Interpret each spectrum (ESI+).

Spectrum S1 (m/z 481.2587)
481.2604 1.00 = precursor
357.2502 0.20
356.2464 0.91 = C19H34NO5+ (C2H7NO3S lost)
355.2632 0.15 = C19H35N2O4+ (C2H6O4S lost)
320.1543 0.13 = C14H26NO5S+ (C7H15NO3 lost)
302.1453 0.16 = C14H24NO4S+ (C7H17NO4 lost)
269.1794 0.18
231.1628 0.27
187.1476 0.12 = C14H19+
149.1366 0.15
144.1068 0.12
126.0266 0.42
120.0859 0.21 = C5H14NS+
85.0337 0.20
Identity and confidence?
Likely formula C21H40N2O8S ([M+H]+, ion C21H41N2O8S+). Likely class: Fatty Acyls. A better scan would help confirm this. RT 3.8 min.
Chance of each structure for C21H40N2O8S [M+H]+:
- 18% C[N+](C)(C)CC(CC(=O)[O-])OC(=O)CCCCCCCCCCC(=O)NCCS(=O)(=O)O (in silico)
- 82% something else

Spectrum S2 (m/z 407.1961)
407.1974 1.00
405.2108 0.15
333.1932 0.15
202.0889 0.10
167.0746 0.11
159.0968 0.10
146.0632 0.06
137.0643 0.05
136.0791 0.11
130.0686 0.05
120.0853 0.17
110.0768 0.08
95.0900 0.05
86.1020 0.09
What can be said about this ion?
Ion formula C22H28N2NaO4+; adduct and structure open. Another ion of the same compound would help confirm this. RT 3.8 min.

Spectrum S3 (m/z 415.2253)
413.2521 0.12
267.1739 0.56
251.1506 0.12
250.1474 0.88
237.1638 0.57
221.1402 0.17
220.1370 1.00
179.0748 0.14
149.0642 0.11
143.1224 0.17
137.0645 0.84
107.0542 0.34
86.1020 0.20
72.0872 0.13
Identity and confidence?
Tentative composition C23H31N2O5+. A better scan would help confirm this. Much of the strong signal is not assigned to this ion. RT 3.9 min.

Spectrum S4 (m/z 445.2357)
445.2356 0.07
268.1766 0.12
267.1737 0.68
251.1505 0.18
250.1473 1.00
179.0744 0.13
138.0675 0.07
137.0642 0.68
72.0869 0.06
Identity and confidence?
Tentatively JBIR-94, COc1cc(CCC(=O)NCCCCNC(=O)CCc2ccc(O)c(OC)c2)ccc1O (C24H32N2O6, [M+H]+). Likely class: Phenols. RT 4.0 min.
Chance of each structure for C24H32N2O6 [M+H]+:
- 67% JBIR-94, COc1cc(CCC(=O)NCCCCNC(=O)CCc2ccc(O)c(OC)c2)ccc1O
- 33% something else

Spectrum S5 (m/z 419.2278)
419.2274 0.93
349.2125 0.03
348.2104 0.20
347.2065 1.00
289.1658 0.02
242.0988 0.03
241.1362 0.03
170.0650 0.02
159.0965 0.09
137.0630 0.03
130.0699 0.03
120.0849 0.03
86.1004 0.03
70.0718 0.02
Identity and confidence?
Likely formula C18H36O9 ([M+Na]+, ion C18H36NaO9+). Likely class: Carboxylic acids and derivatives. RT 4.0 min.
Chance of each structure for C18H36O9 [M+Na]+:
- 6% CCCOCCOCCOCCOCCOCCOCCOCCC(=O)O
- 4% O=C(O)CCOCCCOCCCOCCCOCCCOCC(O)CO (in silico)
- 4% CC(C)OCCOCCOCCOCCOCCOCCOCCC(=O)O
- 3% COCCOCCOCCOCCOCCCOCCCOCCC(=O)O (in silico)
- 83% something else

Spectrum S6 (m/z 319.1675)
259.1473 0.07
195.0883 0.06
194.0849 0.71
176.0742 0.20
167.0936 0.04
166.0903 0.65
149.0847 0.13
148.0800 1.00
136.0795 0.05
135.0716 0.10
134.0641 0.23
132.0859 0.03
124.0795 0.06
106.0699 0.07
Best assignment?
Ion formula C17H23N2O4+; adduct and structure open. A better scan would help confirm this. Much of the strong signal is not assigned to this ion. RT 4.1 min.

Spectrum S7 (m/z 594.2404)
591.2610 0.18
479.2655 0.25
478.2624 0.73
463.2711 0.25
462.2683 1.00 = C22H40NO9+ (C4H4OS2 lost)
461.2565 0.17
460.2515 0.43
353.2513 0.19
337.2537 0.49 = C24H33O+
336.2416 0.17
335.2391 0.53
227.1460 0.20
208.0674 0.30
126.0259 0.27
What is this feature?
Tentative composition C26H44NO10S2+. Likely class: Steroids and steroid derivatives. RT 4.1 min.
Chance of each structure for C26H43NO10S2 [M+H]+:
- 30% CC(CCC(=O)NCCS(=O)(=O)O)C1CCC2C3C(O)C=C4CC(OS(=O)(=O)O)CCC4(C)C3CC(O)C12C
- 70% something else

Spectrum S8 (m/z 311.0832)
311.0828 0.16 = precursor
245.1063 0.11 = C12H13N4O2+ (H2O2S lost)
230.0827 0.05
218.0261 0.08
173.0619 0.09
157.0834 0.06
156.0808 1.00 = C11H10N+ (CH5N3O4S lost)
156.0154 0.40
155.0725 0.08 = C8H11O3+ (C4H4N4OS lost)
154.0652 0.12
141.0577 0.04
127.0544 0.04
108.0490 0.41 = C3H10NOS+
92.0545 0.24 = C3H10NS+
What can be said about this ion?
[M+H]+ of C12H14N4O4S, probably Sulfadimethoxine, COc1cc(NS(=O)(=O)c2ccc(N)cc2)nc(OC)n1. Likely class: Benzene and substituted derivatives. RT 4.1 min.
Chance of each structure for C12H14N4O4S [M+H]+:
- 79% Sulfadimethoxine, COc1cc(NS(=O)(=O)c2ccc(N)cc2)nc(OC)n1
- 9% sulphamoprine, COc1cc(OC)nc(NS(=O)(=O)c2ccc(N)cc2)n1
- 5% Sulfadoxine, COc1ncnc(NS(=O)(=O)c2ccc(N)cc2)c1OC
- 7% something else

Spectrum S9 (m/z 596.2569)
555.2498 0.18
554.2467 0.62 = C24H44NO9S2+ (C2H2O lost)
536.2368 0.12 = C24H42NO8S2+ (C2H4O2 lost)
480.2796 0.08
478.2640 0.07
464.2704 0.08
463.2718 0.32
462.2688 1.00
338.2576 0.15
337.2550 0.48
319.2440 0.16
227.1465 0.12 = C13H23OS+
208.0664 0.12 = C7H14NO4S+
126.0263 0.17
What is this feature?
Likely formula C26H45NO10S2 ([M+H]+, ion C26H46NO10S2+). Likely class: Steroids and steroid derivatives. RT 4.2 min.
Chance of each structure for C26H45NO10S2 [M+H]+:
- 45% 3-Sulfocholyltaurine, CC(CCC(=O)NCCS(=O)(=O)O)C1CCC2C3C(O)CC4CC(OS(=O)(=O)O)CCC4(C)C3CC(O)C12C
- 7% CC(CCC(=O)NCCS(=O)(=O)O)C1CCC2C3C(OS(=O)(=O)O)CC4CC(O)CCC4(C)C3CC(O)C12C
- 48% something else

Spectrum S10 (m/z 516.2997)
480.2795 0.24 = C26H42NO5S+ (2 H2O lost)
463.2723 0.21
462.2686 0.62 = C26H40NO4S+ (3 H2O lost)
355.2659 0.25
338.2583 0.19
337.2547 0.67
319.2442 0.25
213.1675 0.12 = C13H25S+
208.0672 0.20
199.1519 0.14 = C12H23S+
161.1362 0.25 = C9H21S+
159.1211 0.22 = C9H19S+
147.1207 0.13 = C8H19S+
126.0262 1.00
Best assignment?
Ion formula C26H46NO7S+; adduct and structure open. Likely class: Steroids and steroid derivatives. RT 4.2 min.

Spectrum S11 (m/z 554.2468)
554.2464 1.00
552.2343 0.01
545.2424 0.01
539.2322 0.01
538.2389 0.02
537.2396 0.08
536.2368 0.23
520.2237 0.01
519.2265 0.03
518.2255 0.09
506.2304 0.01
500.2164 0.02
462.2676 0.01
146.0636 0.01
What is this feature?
Mass differences fit H2O to 536.2368, 2 H2O to 518.2255. RT 4.2 min.

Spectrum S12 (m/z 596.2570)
573.2626 0.07
572.2579 0.26
556.2484 0.10
555.2507 0.28
554.2474 1.00 = C24H44NO9S2+ (C2H2O lost)
536.2358 0.15 = C24H42NO8S2+ (C2H4O2 lost)
463.2719 0.28
462.2693 0.83
338.2592 0.12
337.2556 0.40
319.2442 0.13
227.1466 0.11 = C13H23OS+
208.0676 0.13
126.0263 0.14
Annotation?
Likely formula C26H45NO10S2 ([M+H]+, ion C26H46NO10S2+). Likely class: Steroids and steroid derivatives. RT 4.3 min.
Chance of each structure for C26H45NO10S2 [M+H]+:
- 45% 3-Sulfocholyltaurine, CC(CCC(=O)NCCS(=O)(=O)O)C1CCC2C3C(O)CC4CC(OS(=O)(=O)O)CCC4(C)C3CC(O)C12C
- 7% CC(CCC(=O)NCCS(=O)(=O)O)C1CCC2C3C(OS(=O)(=O)O)CC4CC(O)CCC4(C)C3CC(O)C12C
- 48% something else

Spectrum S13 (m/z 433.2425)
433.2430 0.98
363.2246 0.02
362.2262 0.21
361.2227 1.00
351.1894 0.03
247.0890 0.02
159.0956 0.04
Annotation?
Likely formula C19H38O9 ([M+Na]+, ion C19H38NaO9+). Likely class: Carboxylic acids and derivatives. RT 4.3 min.
Chance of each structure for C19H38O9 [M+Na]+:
- 23% CCCCOCCOCCOCCOCCOCCOCCOCCC(=O)O
- 77% something else

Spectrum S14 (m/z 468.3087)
468.3095 0.98 = precursor
466.2936 0.05
423.3002 0.07
422.3036 0.21 = C23H40N3O4+ (CH2O2 lost)
344.1732 0.04
343.1715 0.04
199.1863 0.04
180.1045 0.07 = C10H14NO2+
157.0833 0.11
156.0815 1.00 = C11H10N+
111.0774 0.04
110.0761 0.59
109.1060 0.04
95.0662 0.04
What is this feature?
Likely formula C24H41N3O6 ([M+H]+, ion C24H42N3O6+). A better scan would help confirm this. RT 4.3 min.

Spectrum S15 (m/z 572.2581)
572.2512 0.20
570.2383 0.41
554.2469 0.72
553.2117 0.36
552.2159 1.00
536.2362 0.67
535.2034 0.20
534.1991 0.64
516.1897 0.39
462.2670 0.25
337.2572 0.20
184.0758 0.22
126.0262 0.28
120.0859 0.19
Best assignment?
Mass differences fit H2O to 554.2469, 2 H2O to 536.2362. RT 4.3 min.

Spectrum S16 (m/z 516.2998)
480.2797 0.22 = C26H42NO5S+ (2 H2O lost)
463.2723 0.15
462.2686 0.39 = C26H40NO4S+ (3 H2O lost)
355.2655 0.25
353.2497 0.15
338.2582 0.13
337.2551 0.48
335.2394 0.25
319.2442 0.17
208.0667 0.17 = C7H14NO4S+
199.1522 0.14 = C12H23S+
161.1367 0.21 = C9H21S+
159.1211 0.23 = C9H19S+
126.0264 1.00
What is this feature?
Ion formula C26H46NO7S+; adduct and structure open. RT 4.3 min.

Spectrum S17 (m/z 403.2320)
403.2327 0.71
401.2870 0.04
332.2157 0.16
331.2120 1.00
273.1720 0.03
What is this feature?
Likely formula C18H36O8 ([M+Na]+, ion C18H36NaO8+). RT 4.4 min.
Chance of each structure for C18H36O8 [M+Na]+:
- 30% CC(O)COC(C)COC(C)COC(C)COC(C)COCCC(=O)O
- 12% CCC(C)COCCOCCOCCOCCOCCOCCC(=O)O
- 3% CC(O)COC(C)COC(C)COC(C)COC(C)COC(C)C(=O)O (in silico)
- 55% something else

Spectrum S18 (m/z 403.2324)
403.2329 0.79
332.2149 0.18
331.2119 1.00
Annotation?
Likely formula C18H36O8 ([M+Na]+, ion C18H36NaO8+). RT 4.4 min.
Chance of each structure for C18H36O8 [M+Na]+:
- 30% CC(O)COC(C)COC(C)COC(C)COC(C)COCCC(=O)O
- 12% CCC(C)COCCOCCOCCOCCOCCOCCC(=O)O
- 3% CC(O)COC(C)COC(C)COC(C)COC(C)COC(C)C(=O)O (in silico)
- 55% something else

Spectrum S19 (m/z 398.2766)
396.2750 0.06
396.2458 0.06
395.2416 0.04
381.3119 0.03
364.2880 0.03
361.2895 0.03
346.0856 0.05
331.2120 1.00 = C17H31O6+ (CH9NO2 lost)
273.1701 0.02
263.0799 0.02
131.0747 0.13
103.0804 0.03
95.0921 0.02
93.0751 0.03
Which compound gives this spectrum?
Likely formula C18H36O8 ([M+NH4]+, ion C18H40NO8+). Another ion of the same compound would help confirm this. RT 4.5 min.

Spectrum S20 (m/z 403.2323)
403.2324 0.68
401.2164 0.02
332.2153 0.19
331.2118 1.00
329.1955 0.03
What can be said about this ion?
Likely formula C18H36O8 ([M+Na]+, ion C18H36NaO8+). RT 4.5 min.
Chance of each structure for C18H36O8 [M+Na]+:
- 30% CC(O)COC(C)COC(C)COC(C)COC(C)COCCC(=O)O
- 12% CCC(C)COCCOCCOCCOCCOCCOCCC(=O)O
- 3% CC(O)COC(C)COC(C)COC(C)COC(C)COC(C)C(=O)O (in silico)
- 55% something else

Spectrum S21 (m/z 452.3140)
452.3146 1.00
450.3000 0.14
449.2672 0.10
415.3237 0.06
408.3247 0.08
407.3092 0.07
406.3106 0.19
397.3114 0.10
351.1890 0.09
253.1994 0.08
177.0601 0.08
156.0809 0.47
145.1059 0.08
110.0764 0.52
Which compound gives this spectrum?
Ion formula C24H42N3O5+; adduct and structure open. A better scan would help confirm this. RT 4.6 min.

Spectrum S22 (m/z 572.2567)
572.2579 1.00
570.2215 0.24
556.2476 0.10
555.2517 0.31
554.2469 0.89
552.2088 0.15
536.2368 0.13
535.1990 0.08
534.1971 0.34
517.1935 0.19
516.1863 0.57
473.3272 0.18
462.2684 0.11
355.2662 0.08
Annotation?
Mass differences fit H2O to 554.2469, 2 H2O to 536.2368. RT 4.6 min.

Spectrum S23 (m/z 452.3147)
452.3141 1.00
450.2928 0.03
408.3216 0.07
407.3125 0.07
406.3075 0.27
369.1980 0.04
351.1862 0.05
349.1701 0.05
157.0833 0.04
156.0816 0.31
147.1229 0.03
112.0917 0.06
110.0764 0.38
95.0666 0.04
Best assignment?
Ion formula C24H42N3O5+; adduct and structure open. A better scan would help confirm this. RT 4.6 min.

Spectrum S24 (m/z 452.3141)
452.3142 1.00 = precursor
450.2927 0.05
408.3258 0.04 = C23H42N3O3+ (CO2 lost)
407.3088 0.06
406.3079 0.19 = C23H40N3O3+ (CH2O2 lost)
369.1997 0.03
351.1848 0.05
349.1714 0.05
177.0582 0.04
159.1201 0.03
156.0809 0.42 = C11H10N+
112.0914 0.04
111.0794 0.03
110.0761 0.31
Which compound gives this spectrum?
Likely formula C24H41N3O5 ([M+H]+, ion C24H42N3O5+). A better scan would help confirm this. RT 4.7 min.

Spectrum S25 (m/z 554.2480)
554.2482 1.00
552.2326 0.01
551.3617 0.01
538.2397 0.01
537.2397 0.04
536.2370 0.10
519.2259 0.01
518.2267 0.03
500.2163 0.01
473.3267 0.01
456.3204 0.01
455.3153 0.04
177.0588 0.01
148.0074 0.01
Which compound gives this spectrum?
Mass differences fit H2O to 536.2370, 2 H2O to 518.2267, 3 H2O to 500.2163. RT 4.7 min.

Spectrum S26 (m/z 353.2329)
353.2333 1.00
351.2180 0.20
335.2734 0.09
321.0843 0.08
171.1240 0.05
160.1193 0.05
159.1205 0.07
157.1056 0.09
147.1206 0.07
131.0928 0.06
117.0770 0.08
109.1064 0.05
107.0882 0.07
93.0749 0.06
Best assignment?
Tentative composition C20H33O5+. RT 4.7 min.

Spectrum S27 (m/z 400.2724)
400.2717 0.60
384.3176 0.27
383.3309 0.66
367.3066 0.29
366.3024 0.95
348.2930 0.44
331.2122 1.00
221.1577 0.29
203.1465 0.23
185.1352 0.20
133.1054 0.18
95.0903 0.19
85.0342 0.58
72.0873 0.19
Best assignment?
Tentative composition C21H38NO6+. Much of the strong signal is not assigned to this ion. RT 4.7 min.

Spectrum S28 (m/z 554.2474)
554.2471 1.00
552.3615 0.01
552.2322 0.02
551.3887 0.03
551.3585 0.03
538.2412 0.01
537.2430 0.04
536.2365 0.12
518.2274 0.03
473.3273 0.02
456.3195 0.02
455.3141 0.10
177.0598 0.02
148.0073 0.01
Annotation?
Mass differences fit H2O to 536.2365, 2 H2O to 518.2274. RT 4.7 min.

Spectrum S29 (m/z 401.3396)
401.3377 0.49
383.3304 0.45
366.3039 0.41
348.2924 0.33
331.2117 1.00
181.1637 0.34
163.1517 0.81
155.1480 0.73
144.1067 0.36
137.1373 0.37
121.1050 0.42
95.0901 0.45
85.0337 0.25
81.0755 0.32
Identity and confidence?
Ion formula C22H45N2O4+; adduct and structure open. A better scan would help confirm this. Much of the strong signal is not assigned to this ion. RT 4.8 min.

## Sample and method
Organism or sample type: Mus musculus
Mass spectrometer: impact
Study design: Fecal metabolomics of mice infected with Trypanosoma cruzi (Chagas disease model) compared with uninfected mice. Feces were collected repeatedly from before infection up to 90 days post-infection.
Sample: health: healthy; time: day 35 post-infection; treatment: uninfected control; latitude and longitude as deposited: 32.84 N, 117.26 W; material: feces; infection phase: post; method: LC-MS C18 positive ESI, maXis Impact; extract: 50% methanol
Accession: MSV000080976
